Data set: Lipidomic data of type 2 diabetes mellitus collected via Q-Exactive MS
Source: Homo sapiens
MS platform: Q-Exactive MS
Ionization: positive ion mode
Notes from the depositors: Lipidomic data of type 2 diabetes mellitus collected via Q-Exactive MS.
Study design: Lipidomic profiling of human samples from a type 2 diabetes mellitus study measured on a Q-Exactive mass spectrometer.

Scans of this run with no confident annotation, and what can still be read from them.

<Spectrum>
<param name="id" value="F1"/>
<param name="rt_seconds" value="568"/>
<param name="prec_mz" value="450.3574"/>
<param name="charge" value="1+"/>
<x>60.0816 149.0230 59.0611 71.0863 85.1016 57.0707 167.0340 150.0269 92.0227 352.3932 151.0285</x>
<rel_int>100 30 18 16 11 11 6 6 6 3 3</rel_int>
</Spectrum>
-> Tentative composition C27H48NO4+. This ion alone may not settle the call.
Assigned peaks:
- m/z 57.0707 C4H9+
- m/z 71.0863 C5H11+
- m/z 85.1016 C6H13+
- m/z 149.0230 C8H5O3+
- m/z 167.0340 C8H7O4+

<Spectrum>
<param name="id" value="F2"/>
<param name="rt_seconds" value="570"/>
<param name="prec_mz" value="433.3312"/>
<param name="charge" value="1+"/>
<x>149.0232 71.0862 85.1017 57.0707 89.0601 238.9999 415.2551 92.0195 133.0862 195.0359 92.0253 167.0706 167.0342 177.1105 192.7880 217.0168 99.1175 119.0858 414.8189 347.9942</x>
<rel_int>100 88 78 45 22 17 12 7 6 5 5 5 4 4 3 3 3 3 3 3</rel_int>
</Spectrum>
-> Ion C27H45O4+, likely [M+H]+ of C27H44O4; structure open.
Assigned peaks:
- m/z 57.0707 C4H9+
- m/z 71.0862 C5H11+
- m/z 85.1017 C6H13+
- m/z 149.0232 C8H5O3+
- m/z 167.0342 C8H7O4+
- m/z 167.0706 C9H11O3+
Structure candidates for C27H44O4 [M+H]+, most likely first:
- CC(C)CCCCCCCOC(=O)c1ccccc1C(=O)OCCCCCCC(C)C (0.14)
- 2-O-decyl 1-O-nonyl benzene-1,2-dicarboxylate, CCCCCCCCCCOC(=O)c1ccccc1C(=O)OCCCCCCCCC (0.09)
- something else (0.77)

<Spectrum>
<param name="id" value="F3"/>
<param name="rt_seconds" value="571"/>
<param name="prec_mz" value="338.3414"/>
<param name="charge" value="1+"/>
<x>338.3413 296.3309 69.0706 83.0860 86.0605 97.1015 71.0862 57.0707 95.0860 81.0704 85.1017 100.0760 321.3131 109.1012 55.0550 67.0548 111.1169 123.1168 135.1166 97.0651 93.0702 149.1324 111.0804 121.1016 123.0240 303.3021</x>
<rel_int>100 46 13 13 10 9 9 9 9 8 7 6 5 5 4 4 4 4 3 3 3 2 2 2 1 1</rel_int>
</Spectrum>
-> Ion C22H44NO+, likely [M+H]+ of C22H43NO; structure open.
Assigned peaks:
- m/z 55.0550 C4H7+
- m/z 57.0707 C4H9+
- m/z 67.0548 C5H7+
- m/z 69.0706 C5H9+
- m/z 71.0862 C5H11+
- m/z 81.0704 C6H9+
- m/z 83.0860 C6H11+
- m/z 85.1017 C6H13+
- m/z 86.0605 C4H8NO+
- m/z 93.0702 C7H9+
- m/z 95.0860 C7H11+
- m/z 97.0651 C6H9O+
- m/z 97.1015 C7H13+
- m/z 100.0760 C5H10NO+
- m/z 109.1012 C8H13+
- m/z 111.0804 C7H11O+
- m/z 111.1169 C8H15+
- m/z 121.1016 C9H13+
- m/z 123.1168 C9H15+
- m/z 135.1166 C10H15+
- m/z 149.1324 C11H17+
- m/z 296.3309 C20H42N+
- m/z 338.3413 C22H44NO+ precursor

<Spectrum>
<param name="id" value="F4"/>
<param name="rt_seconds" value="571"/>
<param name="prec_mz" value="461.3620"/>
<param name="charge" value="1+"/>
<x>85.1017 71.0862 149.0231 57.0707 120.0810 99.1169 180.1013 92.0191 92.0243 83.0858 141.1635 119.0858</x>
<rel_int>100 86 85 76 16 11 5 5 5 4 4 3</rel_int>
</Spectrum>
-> By mass alone: 120.0810 C8H10N+, 99.1169 C7H15+, 85.1017 C6H13+, 71.0862 C5H11+.

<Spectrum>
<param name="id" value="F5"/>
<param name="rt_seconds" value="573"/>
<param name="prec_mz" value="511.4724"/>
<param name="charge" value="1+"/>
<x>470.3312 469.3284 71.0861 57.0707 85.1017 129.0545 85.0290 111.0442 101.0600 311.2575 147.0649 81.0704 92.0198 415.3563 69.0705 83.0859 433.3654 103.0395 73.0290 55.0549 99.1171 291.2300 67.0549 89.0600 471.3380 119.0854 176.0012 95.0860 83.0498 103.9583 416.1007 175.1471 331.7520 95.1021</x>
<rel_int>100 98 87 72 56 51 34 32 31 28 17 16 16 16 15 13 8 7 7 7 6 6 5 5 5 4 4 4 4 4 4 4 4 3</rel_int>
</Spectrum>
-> The ion is C32H63O4+.
Assigned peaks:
- m/z 55.0549 C4H7+
- m/z 57.0707 C4H9+
- m/z 67.0549 C5H7+
- m/z 69.0705 C5H9+
- m/z 71.0861 C5H11+
- m/z 73.0290 C3H5O2+
- m/z 81.0704 C6H9+
- m/z 83.0859 C6H11+
- m/z 85.0290 C4H5O2+
- m/z 85.1017 C6H13+
- m/z 95.0860 C7H11+
- m/z 99.1171 C7H15+
- m/z 101.0600 C5H9O2+
- m/z 103.0395 C4H7O3+
- m/z 111.0442 C6H7O2+
- m/z 119.0854 C9H11+
- m/z 129.0545 C6H9O3+
- m/z 147.0649 C6H11O4+

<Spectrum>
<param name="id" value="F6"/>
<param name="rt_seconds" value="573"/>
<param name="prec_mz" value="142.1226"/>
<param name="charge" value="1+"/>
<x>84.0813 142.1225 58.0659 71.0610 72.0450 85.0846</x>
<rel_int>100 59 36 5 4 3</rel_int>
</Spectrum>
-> Ion C8H16NO+, likely [M+H]+ of C8H15NO; structure open.
Assigned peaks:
- m/z 58.0659 C3H8N+
- m/z 84.0813 C5H10N+
- m/z 142.1225 C8H16NO+ precursor

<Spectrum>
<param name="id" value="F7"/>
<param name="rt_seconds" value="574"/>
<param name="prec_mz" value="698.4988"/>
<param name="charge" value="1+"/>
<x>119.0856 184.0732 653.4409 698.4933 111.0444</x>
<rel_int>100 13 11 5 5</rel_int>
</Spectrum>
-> Tentative composition C42H68NO7+. This scan alone may not settle the call.
Assigned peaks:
- m/z 111.0444 C6H7O2+
- m/z 119.0856 C9H11+
- m/z 184.0732 C9H12O4+•
- m/z 653.4409 C40H61O7+
- m/z 698.4933 C42H68NO7+ precursor
Structure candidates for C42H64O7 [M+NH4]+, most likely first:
- CCCCCCCCCCCCCCCCCC(=O)OCC(O)C1OC(c2ccc(C)c(C)c2)OC2COC(c3ccc(C)c(C)c3)OC21 (0.21)
- something else (0.79)

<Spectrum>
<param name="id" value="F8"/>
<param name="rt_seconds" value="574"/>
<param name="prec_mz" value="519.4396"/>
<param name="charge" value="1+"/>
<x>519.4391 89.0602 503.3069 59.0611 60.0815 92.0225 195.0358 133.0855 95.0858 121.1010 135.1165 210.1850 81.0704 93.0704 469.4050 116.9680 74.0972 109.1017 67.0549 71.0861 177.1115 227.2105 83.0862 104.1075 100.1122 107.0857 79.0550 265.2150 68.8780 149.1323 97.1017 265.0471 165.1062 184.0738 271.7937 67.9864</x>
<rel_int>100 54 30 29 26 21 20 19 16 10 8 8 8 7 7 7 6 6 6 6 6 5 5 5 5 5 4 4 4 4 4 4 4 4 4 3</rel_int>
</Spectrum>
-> The ion is C31H60NaO4+. This ion alone may not settle the call.
